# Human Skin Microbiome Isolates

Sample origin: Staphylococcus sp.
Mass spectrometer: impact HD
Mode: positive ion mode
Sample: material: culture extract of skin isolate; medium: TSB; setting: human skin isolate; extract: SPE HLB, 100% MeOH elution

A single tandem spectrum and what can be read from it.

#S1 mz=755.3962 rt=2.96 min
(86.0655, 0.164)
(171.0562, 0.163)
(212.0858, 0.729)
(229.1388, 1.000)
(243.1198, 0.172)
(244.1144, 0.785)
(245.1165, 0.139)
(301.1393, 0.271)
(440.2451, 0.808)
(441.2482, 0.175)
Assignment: Unassigned.
